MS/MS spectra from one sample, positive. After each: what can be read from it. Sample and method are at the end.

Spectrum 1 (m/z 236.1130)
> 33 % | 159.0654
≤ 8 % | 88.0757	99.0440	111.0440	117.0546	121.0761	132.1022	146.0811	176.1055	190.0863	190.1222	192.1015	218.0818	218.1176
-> Low-mass fragments fit 159.0654 C7H11O4+, 121.0761 C7H9N2+. No confident formula. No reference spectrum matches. Retention time: 1.7 min.

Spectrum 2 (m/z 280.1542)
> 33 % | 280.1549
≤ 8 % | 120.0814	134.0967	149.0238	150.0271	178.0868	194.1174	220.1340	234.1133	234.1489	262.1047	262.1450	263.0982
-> Low-mass fragments fit 134.0967 C9H12N+, 120.0814 C8H10N+. Possible markers: 120.0814 (phenylalanine immonium). No confident formula. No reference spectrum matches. Retention time: 1.7 min.

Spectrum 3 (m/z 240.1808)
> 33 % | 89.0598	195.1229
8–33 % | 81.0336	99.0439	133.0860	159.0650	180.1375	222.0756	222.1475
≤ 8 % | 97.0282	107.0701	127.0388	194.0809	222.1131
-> Low-mass fragments fit 107.0701 C4H11O3+. No confident formula. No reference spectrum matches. Retention time: 1.7 min.

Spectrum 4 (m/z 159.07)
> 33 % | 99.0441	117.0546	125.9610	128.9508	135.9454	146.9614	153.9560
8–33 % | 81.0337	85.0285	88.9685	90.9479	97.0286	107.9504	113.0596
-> Likely inorganic or metal-containing ion. This scan alone may not settle the call. (p = 0.78). Retention time: 1.7 min.

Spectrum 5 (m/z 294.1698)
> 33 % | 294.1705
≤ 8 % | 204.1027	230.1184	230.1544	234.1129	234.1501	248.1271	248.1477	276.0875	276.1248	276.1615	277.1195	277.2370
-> No confident formula. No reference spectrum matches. Retention time: 1.8 min.

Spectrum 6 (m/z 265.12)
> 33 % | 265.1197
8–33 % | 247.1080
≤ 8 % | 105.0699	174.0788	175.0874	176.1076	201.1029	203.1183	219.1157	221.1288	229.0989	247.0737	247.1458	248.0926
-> Low-mass fragments fit 105.0699 C8H9+. No confident formula. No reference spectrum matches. Retention time: 1.8 min.

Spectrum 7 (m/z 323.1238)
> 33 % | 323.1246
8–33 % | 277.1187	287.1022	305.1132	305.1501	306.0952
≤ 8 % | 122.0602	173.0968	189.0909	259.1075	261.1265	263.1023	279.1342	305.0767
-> Low-mass fragments fit 122.0602 C7H8NO+. No confident formula. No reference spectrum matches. Retention time: 1.8 min.

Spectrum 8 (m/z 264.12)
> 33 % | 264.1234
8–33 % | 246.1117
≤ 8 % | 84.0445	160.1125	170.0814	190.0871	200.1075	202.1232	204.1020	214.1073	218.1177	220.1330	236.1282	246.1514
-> Low-mass fragments fit 170.0814 C8H12NO3+, 84.0445 C4H6NO+. No confident formula. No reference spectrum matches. Retention time: 1.8 min.

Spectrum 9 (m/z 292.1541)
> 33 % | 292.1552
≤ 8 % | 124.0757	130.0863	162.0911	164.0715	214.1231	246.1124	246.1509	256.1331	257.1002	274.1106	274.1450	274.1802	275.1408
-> Low-mass fragments fit 130.0863 C6H12NO2+, 124.0757 C7H10NO+. No confident formula. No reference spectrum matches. Retention time: 1.8 min.

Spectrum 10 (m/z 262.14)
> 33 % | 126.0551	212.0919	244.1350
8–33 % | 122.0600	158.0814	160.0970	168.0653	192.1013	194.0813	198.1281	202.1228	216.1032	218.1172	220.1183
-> Low-mass fragments fit 168.0653 C8H10NO3+, 160.0970 C7H14NO3+, 158.0814 C7H12NO3+, 126.0551 C6H8NO2+, 122.0600 C7H8NO+. No confident formula. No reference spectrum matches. Retention time: 1.8 min.

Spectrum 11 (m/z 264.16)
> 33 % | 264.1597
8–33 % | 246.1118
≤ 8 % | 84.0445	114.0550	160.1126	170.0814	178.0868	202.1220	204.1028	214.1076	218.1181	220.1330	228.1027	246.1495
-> Low-mass fragments fit 170.0814 C8H12NO3+, 160.1126 C11H14N+, 114.0550 C5H8NO2+, 84.0445 C4H6NO+. No confident formula. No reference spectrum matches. Retention time: 1.8 min.

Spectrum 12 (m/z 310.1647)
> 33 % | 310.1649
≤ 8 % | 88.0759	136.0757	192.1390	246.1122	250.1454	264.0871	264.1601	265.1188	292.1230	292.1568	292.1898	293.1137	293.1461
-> Low-mass fragments fit 136.0757 C8H10NO+, 88.0759 C4H10NO+. No confident formula. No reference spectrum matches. Retention time: 1.8 min.

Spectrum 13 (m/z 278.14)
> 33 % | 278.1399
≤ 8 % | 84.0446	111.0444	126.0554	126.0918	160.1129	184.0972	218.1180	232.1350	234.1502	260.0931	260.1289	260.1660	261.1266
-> Low-mass fragments fit 126.0918 C7H12NO+, 126.0554 C6H8NO2+, 111.0444 C6H7O2+, 84.0446 C4H6NO+. Possible markers: 84.0446 (glutamate or glutamine fragment). No confident formula. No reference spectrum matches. Retention time: 1.8 min.

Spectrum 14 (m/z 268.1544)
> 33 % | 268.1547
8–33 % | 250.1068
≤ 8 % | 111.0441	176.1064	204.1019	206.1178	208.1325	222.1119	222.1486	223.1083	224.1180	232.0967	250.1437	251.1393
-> Low-mass fragments fit 111.0441 C6H7O2+. No confident formula. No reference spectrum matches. Retention time: 1.9 min.

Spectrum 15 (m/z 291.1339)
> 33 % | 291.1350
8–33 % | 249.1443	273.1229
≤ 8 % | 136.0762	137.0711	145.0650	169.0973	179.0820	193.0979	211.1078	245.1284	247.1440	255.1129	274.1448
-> Low-mass fragments fit 169.0973 C8H13N2O2+, 137.0711 C7H9N2O+, 136.0762 C8H10NO+. No confident formula. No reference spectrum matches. Retention time: 1.9 min.

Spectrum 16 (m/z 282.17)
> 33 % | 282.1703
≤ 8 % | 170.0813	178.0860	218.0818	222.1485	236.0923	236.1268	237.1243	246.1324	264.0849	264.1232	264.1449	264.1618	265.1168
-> Low-mass fragments fit 170.0813 C8H12NO3+. No confident formula. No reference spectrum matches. Retention time: 1.9 min.

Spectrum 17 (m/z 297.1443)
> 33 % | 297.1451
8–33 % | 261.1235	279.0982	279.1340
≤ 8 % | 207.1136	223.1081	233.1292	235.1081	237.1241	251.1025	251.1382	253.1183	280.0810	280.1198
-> No confident formula. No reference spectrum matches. Retention time: 1.9 min.

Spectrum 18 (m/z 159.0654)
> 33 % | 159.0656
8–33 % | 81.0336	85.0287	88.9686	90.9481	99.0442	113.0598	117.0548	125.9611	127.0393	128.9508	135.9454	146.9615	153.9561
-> Low-mass fragments fit 127.0393 C6H7O3+, 117.0548 C5H9O3+, 113.0598 C6H9O2+, 99.0442 C5H7O2+, 85.0287 C4H5O2+, 81.0336 C5H5O+. No confident formula. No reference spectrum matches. Retention time: 1.9 min.

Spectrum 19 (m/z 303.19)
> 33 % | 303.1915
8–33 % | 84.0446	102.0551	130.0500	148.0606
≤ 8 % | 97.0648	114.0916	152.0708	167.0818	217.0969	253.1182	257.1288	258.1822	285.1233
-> Low-mass fragments fit 148.0606 C5H10NO4+, 130.0500 C5H8NO3+, 114.0916 C6H12NO+, 102.0551 C4H8NO2+, 97.0648 C6H9O+, 84.0446 C4H6NO+. Possible markers: 84.0446 (glutamate or glutamine fragment). No confident formula. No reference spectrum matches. Retention time: 1.9 min.

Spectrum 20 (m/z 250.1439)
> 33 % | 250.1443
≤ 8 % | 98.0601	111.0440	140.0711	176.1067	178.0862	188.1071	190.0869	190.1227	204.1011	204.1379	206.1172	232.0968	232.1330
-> Low-mass fragments fit 140.0711 C7H10NO2+, 111.0440 C6H7O2+, 98.0601 C5H8NO+. No confident formula. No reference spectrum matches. Retention time: 2.0 min.

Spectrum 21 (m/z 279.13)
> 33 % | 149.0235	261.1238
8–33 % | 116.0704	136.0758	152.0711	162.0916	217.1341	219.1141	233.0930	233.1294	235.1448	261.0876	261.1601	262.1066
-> Low-mass fragments fit 136.0758 C8H10NO+, 116.0704 C5H10NO2+. Possible markers: 136.0758 (tyrosine immonium). No confident formula. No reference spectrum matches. Retention time: 2.0 min.

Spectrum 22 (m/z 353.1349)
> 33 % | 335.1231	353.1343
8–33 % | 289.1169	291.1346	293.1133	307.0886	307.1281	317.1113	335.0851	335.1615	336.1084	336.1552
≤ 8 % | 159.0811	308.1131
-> No confident formula. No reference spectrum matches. Retention time: 2.0 min.

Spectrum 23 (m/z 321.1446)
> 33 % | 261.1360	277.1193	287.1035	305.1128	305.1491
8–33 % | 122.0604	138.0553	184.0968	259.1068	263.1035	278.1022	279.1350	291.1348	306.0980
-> Low-mass fragments fit 138.0553 C7H8NO2+, 122.0604 C7H8NO+. No confident formula. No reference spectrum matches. Retention time: 2.0 min.

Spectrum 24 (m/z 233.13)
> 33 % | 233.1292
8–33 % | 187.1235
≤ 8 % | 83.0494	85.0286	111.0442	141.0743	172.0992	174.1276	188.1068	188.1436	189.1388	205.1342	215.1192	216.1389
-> Low-mass fragments fit 174.1276 C12H16N+, 111.0442 C6H7O2+, 85.0286 C4H5O2+. No confident formula. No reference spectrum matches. Retention time: 2.0 min.

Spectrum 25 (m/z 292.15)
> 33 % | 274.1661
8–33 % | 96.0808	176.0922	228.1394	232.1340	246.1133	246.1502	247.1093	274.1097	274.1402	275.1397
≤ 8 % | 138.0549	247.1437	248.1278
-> Probably not a sample metabolite as such: calcium adduct ion, CaC11H28N2O2S+. (p = 0.55). Retention time: 2.0 min.

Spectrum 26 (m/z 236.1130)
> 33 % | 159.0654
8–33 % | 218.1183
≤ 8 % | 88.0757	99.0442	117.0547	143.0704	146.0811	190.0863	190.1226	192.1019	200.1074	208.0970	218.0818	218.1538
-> Low-mass fragments fit 159.0654 C7H11O4+. No confident formula. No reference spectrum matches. Retention time: 2.1 min.

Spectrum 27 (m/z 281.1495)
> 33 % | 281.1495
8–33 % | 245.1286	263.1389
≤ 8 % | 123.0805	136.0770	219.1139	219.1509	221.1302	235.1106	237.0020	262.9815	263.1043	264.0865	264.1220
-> No confident formula. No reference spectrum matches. Retention time: 2.1 min.

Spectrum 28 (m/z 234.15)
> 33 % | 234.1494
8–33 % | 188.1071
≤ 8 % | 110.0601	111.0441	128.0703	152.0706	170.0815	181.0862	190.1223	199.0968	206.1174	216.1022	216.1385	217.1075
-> Low-mass fragments fit 152.0706 C8H10NO2+, 111.0441 C6H7O2+, 110.0601 C6H8NO+. No confident formula. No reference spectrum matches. Retention time: 2.1 min.

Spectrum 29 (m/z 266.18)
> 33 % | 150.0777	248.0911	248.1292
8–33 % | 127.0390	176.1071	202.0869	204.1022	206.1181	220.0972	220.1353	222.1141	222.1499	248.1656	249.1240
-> No confident formula. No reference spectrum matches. Retention time: 2.1 min.

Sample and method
Source given for the study: environmental samples
Mass spectrometer: Q Exactive
Study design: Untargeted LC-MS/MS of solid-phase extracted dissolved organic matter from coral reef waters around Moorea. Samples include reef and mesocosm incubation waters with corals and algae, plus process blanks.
Setting: coral reef, Moorea
Material: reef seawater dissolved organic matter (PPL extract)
Extract: solid-phase extraction (PPL)
Title: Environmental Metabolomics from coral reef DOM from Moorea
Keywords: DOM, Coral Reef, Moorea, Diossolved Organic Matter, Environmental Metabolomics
